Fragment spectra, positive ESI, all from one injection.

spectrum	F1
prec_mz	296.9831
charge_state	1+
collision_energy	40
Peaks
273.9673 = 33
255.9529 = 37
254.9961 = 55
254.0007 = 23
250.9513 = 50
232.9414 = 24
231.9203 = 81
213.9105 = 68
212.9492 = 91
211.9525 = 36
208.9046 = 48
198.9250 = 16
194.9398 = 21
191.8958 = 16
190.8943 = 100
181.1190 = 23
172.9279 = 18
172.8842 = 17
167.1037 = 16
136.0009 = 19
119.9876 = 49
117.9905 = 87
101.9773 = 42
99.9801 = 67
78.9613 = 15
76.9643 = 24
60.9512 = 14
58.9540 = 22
Likely inorganic or metal-containing ion. RT 7.6 min.

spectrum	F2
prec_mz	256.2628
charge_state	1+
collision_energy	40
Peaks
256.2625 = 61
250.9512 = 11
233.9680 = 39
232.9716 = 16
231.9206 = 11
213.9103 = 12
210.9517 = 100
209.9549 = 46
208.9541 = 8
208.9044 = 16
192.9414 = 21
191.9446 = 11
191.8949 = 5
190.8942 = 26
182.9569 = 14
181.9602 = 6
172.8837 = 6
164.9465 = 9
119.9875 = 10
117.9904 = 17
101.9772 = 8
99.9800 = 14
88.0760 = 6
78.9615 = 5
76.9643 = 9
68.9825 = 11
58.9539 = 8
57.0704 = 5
Ion formula C16H34NO+; adduct and structure open. This scan alone may not settle the call. Much of the strong signal is not assigned to this ion. The spectrum may be mixed. RT 7.5 min.

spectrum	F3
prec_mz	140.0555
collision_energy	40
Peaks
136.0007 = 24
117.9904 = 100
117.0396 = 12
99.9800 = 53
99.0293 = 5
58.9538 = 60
Probably not a sample metabolite as such: magnesium adduct ion, MgC5H10NO2+. RT 7.5 min.

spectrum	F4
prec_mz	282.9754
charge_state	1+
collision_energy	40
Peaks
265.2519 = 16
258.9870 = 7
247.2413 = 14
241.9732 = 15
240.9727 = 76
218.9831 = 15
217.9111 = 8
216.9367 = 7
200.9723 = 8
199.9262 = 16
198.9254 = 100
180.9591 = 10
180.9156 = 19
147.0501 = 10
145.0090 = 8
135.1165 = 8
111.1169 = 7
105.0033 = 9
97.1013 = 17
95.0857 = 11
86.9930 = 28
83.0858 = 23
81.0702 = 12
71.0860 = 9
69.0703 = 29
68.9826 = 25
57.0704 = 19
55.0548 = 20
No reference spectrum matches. Formula: undetermined. Low-mass fragments fit 81.0702 C6H9+, 71.0860 C5H11+, 69.0703 C5H9+, 57.0704 C4H9+, 55.0548 C4H7+. The spectrum may be mixed. RT 7.6 min.

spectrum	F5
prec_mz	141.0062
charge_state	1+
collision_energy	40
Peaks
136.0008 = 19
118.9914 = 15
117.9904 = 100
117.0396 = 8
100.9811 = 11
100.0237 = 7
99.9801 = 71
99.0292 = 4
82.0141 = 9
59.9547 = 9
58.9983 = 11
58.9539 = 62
Probably not a sample metabolite as such: magnesium adduct ion, MgC4H6N2Cl+. RT 7.5 min.

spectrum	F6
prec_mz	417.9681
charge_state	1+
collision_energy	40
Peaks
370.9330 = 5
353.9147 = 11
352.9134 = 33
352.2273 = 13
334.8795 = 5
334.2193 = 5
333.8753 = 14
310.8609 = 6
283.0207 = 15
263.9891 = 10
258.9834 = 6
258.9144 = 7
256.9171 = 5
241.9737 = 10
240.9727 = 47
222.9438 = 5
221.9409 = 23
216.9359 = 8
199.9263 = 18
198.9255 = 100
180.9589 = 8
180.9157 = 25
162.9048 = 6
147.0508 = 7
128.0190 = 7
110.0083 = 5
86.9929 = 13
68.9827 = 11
Likely inorganic or metal-containing ion. RT 7.5 min.

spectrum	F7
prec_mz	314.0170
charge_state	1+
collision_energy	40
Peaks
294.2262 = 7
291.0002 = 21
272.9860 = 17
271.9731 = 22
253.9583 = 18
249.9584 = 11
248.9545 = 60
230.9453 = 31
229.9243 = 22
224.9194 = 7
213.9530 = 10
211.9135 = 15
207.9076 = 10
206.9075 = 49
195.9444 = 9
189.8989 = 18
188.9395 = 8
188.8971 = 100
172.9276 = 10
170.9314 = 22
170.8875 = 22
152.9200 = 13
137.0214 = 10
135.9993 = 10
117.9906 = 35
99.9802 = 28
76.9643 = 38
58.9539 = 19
Likely inorganic or metal-containing ion. RT 7.6 min.

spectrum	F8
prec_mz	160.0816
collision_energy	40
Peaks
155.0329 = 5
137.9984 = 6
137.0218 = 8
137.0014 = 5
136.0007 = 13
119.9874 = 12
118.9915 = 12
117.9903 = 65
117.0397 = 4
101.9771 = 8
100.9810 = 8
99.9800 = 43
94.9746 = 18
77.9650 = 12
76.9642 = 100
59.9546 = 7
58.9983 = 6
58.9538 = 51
Probably not a sample metabolite as such: magnesium adduct ion, MgC5H14NO3+. The spectrum may be mixed. RT 7.6 min.

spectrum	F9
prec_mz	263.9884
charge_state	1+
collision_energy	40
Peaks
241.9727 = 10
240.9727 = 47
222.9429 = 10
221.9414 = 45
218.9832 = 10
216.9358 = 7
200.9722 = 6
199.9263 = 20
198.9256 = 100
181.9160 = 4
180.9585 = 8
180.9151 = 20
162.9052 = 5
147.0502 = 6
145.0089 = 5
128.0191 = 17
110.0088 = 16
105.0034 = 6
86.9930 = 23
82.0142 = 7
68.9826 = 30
Likely inorganic or metal-containing ion. RT 7.6 min.

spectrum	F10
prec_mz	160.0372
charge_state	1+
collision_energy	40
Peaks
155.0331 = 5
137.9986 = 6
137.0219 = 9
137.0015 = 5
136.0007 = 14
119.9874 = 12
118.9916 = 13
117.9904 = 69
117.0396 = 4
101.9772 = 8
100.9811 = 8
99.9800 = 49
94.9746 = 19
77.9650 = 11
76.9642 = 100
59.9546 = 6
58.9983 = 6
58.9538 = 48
Probably not a sample metabolite as such: magnesium adduct ion, MgC5H11NOCl+. RT 7.5 min.

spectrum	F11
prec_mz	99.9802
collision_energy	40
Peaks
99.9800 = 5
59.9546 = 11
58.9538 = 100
Likely inorganic or metal-containing ion. RT 7.6 min.

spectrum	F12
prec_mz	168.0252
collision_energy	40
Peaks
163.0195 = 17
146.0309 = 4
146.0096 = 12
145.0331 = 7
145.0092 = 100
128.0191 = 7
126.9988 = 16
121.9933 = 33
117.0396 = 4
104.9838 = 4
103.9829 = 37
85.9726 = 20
Probably not a sample metabolite as such: magnesium adduct ion, MgC4H6N3O3+. RT 7.6 min.

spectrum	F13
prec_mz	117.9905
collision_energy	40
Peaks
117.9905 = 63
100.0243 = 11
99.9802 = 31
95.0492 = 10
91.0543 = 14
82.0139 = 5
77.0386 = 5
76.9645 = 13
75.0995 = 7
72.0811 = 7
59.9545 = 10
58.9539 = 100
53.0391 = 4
Probably not a sample metabolite as such: magnesium adduct ion, MgC2H5NOCl+. RT 7.5 min.

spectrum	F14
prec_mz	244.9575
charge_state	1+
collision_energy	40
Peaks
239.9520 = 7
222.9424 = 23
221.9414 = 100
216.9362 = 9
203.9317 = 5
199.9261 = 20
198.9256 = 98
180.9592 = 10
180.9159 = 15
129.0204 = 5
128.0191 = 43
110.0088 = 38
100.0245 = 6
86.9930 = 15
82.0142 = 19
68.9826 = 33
Likely inorganic or metal-containing ion. RT 7.6 min.

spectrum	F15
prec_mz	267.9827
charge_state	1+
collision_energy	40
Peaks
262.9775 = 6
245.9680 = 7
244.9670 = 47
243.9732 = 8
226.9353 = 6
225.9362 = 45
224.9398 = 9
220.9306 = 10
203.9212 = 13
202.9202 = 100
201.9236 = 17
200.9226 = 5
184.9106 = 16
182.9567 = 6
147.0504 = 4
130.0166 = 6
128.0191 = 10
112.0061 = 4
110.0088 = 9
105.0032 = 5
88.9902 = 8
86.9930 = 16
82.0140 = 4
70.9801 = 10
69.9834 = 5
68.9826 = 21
Likely inorganic or metal-containing ion. RT 7.6 min.

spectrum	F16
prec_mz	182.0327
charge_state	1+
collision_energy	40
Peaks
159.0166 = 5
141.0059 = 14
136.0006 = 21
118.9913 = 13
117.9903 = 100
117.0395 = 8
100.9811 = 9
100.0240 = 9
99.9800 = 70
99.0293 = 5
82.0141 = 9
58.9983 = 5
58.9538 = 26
Probably not a sample metabolite as such: magnesium adduct ion, MgC6H9N3Cl+. RT 7.6 min.

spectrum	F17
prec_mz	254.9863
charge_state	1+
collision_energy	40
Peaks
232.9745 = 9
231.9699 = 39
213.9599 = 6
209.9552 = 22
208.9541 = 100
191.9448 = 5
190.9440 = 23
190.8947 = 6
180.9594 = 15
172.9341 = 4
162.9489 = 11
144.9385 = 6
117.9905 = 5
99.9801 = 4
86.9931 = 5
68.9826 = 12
Likely inorganic or metal-containing ion. RT 7.6 min.

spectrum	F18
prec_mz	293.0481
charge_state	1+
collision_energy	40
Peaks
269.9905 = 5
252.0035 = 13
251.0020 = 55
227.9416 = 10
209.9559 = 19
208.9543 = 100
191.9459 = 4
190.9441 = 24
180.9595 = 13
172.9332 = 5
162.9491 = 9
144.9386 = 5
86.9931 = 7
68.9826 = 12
Likely inorganic or metal-containing ion. RT 7.6 min.

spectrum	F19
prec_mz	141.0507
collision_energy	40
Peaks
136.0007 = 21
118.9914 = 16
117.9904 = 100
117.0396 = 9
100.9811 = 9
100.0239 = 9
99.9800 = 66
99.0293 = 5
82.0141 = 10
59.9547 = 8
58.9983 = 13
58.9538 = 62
Probably not a sample metabolite as such: magnesium adduct ion, MgC4H9N2O2+. The spectrum may be mixed. RT 7.6 min.

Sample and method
Source: Homo sapiens
Mass spectrometer: Thermo Orbitrap Exploris 120
Preparation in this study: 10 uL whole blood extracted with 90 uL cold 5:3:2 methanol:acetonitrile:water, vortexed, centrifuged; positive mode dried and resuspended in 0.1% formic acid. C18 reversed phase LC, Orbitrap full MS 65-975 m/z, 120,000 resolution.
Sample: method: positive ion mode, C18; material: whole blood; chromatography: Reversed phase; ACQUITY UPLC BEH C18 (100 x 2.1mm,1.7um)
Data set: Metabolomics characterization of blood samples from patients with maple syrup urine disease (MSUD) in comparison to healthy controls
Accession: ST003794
